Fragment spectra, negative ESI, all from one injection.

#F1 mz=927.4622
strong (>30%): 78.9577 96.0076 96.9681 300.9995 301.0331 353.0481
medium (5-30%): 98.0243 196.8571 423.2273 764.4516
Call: Unassigned.

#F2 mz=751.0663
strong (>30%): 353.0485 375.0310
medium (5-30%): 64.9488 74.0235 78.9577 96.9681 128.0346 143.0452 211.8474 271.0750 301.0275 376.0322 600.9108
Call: The ion at 375.0310 would be the monomer if this is a proton-bound dimer.

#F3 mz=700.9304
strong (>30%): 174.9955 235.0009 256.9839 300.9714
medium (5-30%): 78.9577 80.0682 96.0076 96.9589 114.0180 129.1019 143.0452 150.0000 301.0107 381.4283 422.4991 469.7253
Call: Unassigned.

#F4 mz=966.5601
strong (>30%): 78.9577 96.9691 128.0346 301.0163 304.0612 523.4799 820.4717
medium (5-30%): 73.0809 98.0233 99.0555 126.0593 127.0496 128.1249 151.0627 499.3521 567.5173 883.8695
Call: No confident match or formula.

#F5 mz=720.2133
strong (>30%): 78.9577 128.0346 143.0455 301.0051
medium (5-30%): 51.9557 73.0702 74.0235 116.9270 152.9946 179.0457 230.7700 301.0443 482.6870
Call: Unassigned.

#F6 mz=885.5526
strong (>30%): 78.9577 [O3P-] 241.0116 283.2622 [C18H35O2-] 301.0331 [C15H9O7-] 565.1012 579.2791 789.3925
Call: A weak lead: PI 38:4, C47H83O13P, [M-H]-. Confidence 0.52.

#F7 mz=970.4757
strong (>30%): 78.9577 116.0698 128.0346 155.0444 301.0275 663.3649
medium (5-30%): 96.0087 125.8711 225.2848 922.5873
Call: Unknown.

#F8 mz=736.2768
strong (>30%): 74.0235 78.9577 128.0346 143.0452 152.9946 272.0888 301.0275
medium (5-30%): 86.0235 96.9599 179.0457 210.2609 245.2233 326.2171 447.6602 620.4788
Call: No confident match or formula.

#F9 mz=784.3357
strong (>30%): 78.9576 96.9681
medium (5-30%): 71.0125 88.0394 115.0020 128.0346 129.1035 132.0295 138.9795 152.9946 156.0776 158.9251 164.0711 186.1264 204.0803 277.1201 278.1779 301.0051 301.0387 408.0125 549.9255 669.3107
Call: Unassigned.

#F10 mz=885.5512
strong (>30%): 78.9577 [O3P-] 96.9691 [H2O4P-] 152.9946 241.0116 283.2622 [C18H35O2-] 301.0219 740.8260
medium (5-30%): 68.9754 227.2837
Call: Probably PI 38:4, C47H83O13P, as [M-H]-. Confidence 0.75.

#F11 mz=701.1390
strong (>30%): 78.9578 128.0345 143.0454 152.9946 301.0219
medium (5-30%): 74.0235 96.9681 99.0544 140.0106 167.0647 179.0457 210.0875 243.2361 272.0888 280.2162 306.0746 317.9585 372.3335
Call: Not annotated.

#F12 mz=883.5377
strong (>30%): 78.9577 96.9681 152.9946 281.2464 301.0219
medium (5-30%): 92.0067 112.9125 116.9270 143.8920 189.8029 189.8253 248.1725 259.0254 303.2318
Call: Ion formula probably C47H80O13P-. This scan alone may not settle the call.

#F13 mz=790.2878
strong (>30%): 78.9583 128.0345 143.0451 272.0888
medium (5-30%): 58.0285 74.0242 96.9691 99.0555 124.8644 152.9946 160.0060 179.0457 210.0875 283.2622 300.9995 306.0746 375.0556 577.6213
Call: No annotation.

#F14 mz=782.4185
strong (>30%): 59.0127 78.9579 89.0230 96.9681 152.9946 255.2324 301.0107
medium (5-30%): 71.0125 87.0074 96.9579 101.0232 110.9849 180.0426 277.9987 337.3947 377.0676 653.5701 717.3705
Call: No confident match or formula.

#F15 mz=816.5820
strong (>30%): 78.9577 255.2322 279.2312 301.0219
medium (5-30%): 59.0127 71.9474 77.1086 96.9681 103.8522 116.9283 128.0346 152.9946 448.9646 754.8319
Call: No confident match or formula.

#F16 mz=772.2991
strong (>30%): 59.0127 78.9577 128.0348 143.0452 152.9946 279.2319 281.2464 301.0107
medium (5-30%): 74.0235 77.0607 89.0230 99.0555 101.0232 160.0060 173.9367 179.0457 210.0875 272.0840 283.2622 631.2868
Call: Not annotated.

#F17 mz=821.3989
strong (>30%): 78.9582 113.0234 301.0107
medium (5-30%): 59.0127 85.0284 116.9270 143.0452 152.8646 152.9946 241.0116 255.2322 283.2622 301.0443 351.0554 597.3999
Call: Unknown.

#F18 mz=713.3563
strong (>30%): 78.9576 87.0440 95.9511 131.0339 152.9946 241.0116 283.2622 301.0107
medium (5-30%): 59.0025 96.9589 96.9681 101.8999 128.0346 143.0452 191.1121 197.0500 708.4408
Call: No confident match or formula.

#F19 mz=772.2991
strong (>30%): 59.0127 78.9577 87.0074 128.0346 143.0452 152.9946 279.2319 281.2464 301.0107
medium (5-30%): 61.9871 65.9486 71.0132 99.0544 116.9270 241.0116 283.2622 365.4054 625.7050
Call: No annotation.

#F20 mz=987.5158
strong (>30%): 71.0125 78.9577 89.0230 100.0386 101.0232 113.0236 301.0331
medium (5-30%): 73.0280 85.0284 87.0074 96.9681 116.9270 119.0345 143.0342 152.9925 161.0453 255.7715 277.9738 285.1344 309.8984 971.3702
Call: No annotation.

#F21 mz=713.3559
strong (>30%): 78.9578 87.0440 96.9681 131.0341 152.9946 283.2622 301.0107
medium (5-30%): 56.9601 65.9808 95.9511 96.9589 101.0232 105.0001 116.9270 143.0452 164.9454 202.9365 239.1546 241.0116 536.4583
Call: No annotation.

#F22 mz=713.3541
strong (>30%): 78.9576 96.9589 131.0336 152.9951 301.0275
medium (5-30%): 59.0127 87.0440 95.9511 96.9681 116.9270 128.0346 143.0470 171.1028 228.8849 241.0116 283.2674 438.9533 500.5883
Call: Unassigned.

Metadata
Study organism: Rattus norvegicus
Acquired on: Thermo Q Exactive HF-X Orbitrap
Method: negative ion mode, reversed phase HSS T3
Sample: chromatography: Reversed phase; ACQUITY UPLC HSS T3 (100 x 2.1mm,1.8um); material: Rat H9C2 cell line
Dataset: The metabolic effects of succinylation and desuccinylation of HADHB at lysine 292
Repository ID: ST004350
